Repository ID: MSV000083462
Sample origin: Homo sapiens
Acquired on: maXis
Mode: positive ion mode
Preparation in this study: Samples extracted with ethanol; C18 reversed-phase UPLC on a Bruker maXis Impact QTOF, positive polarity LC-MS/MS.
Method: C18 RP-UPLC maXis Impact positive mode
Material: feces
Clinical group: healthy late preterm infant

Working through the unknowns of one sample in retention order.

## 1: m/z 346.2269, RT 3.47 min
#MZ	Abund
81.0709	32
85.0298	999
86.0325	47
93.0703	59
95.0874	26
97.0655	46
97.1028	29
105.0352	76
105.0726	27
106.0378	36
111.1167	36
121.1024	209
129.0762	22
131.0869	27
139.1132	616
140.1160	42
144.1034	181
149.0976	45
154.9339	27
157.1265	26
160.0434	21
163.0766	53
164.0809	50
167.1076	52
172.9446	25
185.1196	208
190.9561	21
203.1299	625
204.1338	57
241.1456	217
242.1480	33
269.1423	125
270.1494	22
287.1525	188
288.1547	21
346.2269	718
Precursor loses C3H9N to 287.1525. Low-mass fragments fit 93.0703 C7H9+.

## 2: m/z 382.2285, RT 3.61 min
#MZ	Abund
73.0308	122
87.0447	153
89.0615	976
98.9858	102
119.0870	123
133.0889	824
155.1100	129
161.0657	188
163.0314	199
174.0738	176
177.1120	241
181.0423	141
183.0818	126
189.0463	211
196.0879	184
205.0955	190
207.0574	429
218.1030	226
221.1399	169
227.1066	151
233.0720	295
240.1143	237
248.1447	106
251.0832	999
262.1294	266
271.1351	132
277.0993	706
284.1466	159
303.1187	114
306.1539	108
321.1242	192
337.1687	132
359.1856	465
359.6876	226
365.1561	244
Precursor loses C2H7N to 337.1687. Low-mass fragments fit 87.0447 C4H7O2+.

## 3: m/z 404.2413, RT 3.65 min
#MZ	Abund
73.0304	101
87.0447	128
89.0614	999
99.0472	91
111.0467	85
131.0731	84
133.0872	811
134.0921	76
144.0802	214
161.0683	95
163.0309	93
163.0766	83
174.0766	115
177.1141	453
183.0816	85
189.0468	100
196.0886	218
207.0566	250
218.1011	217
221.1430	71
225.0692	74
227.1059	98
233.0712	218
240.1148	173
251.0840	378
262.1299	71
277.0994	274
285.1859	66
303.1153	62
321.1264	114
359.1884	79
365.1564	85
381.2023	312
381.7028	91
Low-mass fragments fit 144.0802 C10H10N+, 87.0447 C4H7O2+.

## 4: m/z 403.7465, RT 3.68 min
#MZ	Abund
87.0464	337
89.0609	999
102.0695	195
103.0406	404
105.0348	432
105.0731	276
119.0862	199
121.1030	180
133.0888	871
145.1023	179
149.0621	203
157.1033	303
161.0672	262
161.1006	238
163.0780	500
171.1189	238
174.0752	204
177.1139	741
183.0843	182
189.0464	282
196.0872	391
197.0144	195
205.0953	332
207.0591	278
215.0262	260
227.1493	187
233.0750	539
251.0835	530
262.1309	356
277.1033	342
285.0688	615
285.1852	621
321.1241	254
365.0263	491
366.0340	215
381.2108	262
Low-mass fragments fit 119.0862 C9H11+, 89.0609 C4H9O2+. Possible markers: 89.0609 (polyethylene glycol unit).

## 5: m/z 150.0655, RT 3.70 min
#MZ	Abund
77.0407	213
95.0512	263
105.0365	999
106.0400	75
Ion C7H8N3O+, likely [M+H]+ of C7H7N3O; structure open. Some main peaks are unassigned, so the spectrum may be mixed.

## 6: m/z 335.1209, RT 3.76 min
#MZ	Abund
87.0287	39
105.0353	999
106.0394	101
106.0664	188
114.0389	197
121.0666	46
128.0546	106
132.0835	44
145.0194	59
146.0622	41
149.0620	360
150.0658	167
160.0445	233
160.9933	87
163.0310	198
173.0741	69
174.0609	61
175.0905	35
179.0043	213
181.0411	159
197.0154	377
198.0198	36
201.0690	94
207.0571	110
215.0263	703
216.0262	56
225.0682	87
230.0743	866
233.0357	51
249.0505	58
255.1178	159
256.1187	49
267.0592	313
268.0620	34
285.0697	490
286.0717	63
Likely metal adduct ion. (p = 0.66)

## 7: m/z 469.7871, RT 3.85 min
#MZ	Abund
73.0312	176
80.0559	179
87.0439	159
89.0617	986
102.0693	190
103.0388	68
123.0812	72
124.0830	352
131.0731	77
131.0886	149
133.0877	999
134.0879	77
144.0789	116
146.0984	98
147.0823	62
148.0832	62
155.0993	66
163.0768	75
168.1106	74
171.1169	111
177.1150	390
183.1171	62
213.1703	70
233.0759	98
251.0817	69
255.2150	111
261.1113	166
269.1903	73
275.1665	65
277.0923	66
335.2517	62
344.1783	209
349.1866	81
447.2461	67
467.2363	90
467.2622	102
Low-mass fragments fit 171.1169 C13H15+, 123.0812 C8H11O+, 103.0388 C4H7O3+, 87.0439 C4H7O2+.

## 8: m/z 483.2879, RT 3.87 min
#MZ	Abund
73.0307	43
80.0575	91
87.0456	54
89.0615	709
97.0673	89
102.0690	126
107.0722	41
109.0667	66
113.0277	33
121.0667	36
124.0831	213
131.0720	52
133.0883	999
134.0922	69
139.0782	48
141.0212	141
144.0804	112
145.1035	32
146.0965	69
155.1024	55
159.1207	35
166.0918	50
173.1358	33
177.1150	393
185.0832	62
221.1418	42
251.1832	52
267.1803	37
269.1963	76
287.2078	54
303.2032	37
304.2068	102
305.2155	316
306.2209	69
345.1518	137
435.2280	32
Low-mass fragments fit 146.0965 C10H12N+, 144.0804 C10H10N+.

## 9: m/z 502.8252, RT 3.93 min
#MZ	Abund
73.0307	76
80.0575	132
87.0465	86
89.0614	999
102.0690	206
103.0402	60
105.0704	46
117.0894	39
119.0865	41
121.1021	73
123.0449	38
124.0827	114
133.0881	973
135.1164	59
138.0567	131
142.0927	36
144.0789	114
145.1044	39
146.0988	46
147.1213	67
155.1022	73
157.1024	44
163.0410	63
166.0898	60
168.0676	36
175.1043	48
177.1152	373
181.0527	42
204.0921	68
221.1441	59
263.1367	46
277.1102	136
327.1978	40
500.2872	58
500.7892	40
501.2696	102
Low-mass fragments fit 135.1164 C10H15+, 121.1021 C9H13+.

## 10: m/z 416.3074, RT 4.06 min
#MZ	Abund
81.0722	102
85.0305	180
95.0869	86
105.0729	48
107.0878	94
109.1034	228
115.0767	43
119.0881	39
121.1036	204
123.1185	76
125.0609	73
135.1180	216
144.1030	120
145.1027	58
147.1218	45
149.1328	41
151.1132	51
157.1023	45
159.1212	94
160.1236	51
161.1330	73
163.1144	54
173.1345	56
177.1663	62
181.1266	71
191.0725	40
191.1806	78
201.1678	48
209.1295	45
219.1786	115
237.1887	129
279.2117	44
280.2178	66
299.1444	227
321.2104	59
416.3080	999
Low-mass fragments fit 161.1330 C12H17+, 149.1328 C11H17+, 144.1030 C7H14NO2+.

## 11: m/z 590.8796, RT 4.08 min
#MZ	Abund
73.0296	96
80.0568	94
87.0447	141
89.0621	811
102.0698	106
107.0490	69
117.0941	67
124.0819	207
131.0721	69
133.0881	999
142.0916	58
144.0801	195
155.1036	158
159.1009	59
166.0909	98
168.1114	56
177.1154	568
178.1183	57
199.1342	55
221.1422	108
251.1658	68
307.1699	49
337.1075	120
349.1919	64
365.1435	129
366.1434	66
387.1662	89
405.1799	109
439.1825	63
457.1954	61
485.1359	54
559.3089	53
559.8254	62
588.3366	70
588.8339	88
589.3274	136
Low-mass fragments fit 87.0447 C4H7O2+, 73.0296 C3H5O2+.

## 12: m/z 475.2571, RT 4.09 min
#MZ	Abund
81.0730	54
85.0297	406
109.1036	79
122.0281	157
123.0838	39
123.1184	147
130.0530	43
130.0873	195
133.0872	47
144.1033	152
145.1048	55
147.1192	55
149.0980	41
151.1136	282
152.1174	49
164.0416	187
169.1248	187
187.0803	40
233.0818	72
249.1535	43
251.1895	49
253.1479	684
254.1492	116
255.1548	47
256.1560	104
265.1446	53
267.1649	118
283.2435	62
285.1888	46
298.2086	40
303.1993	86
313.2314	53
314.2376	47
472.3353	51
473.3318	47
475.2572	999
Low-mass fragments fit 130.0873 C6H12NO2+.

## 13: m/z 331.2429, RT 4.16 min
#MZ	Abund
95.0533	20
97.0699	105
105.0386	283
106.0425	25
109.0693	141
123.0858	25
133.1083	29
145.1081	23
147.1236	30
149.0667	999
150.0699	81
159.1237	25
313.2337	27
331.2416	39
Unassigned.

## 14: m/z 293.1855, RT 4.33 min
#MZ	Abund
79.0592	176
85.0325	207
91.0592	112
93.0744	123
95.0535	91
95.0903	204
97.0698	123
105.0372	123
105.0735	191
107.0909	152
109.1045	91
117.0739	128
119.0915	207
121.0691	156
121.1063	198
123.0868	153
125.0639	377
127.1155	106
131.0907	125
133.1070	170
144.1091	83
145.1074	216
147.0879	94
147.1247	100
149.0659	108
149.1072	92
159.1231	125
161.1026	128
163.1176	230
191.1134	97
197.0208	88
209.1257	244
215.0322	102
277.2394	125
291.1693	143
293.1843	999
Low-mass fragments fit 159.1231 C6H15N4O+, 147.1247 C5H15N4O+, 145.1074 C5H13N4O+.

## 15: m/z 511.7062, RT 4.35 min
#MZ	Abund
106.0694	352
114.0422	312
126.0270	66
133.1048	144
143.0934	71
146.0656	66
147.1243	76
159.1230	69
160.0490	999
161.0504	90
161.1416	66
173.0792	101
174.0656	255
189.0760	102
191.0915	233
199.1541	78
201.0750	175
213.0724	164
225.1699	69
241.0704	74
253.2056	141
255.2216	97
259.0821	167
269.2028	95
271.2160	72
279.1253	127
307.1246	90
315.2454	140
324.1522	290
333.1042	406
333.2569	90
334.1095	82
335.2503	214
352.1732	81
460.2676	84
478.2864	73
Low-mass fragments fit 159.1230 C6H15N4O+, 147.1243 C5H15N4O+.
